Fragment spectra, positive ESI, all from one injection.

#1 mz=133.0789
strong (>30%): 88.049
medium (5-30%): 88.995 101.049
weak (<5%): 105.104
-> Tentative composition C5H13N2S+. A better scan would help confirm this. Much of the strong signal is not assigned to this ion. RT = 9.6 min

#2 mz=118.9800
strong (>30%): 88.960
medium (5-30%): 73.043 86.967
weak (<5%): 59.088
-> Reads as inorganic or metal-containing ion. A better scan would help confirm this. RT = 9.6 min

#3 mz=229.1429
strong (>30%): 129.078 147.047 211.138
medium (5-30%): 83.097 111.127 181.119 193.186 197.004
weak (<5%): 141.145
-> Tentative composition C12H21O4+. Much of the strong signal is not assigned to this ion. RT = 9.6 min

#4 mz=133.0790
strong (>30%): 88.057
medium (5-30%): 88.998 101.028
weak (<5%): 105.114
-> Tentative composition C5H13N2S+. A better scan would help confirm this. Much of the strong signal is not assigned to this ion. RT = 9.7 min

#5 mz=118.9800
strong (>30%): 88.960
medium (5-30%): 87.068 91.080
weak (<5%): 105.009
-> Reads as inorganic or metal-containing ion. A better scan would help confirm this. RT = 9.7 min

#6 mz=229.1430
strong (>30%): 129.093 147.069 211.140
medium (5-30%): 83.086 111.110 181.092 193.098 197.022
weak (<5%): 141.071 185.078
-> Composition C12H21O4+; not identified further. A better scan would help confirm this. Much of the strong signal is not assigned to this ion. RT = 9.7 min

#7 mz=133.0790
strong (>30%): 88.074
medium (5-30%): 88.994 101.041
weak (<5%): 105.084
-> Tentative composition C5H13N2S+. A better scan would help confirm this. Much of the strong signal is not assigned to this ion. RT = 9.7 min

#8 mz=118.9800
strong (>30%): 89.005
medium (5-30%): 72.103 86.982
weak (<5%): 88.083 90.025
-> Reads as inorganic or metal-containing ion. A better scan would help confirm this. RT = 9.7 min

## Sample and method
Organism: Homo sapiens
Acquired on: LTQ Orbitrap Velos (Thermo Scientific)
Study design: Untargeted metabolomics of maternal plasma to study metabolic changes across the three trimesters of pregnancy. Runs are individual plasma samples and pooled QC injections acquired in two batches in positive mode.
Material: maternal plasma
Project: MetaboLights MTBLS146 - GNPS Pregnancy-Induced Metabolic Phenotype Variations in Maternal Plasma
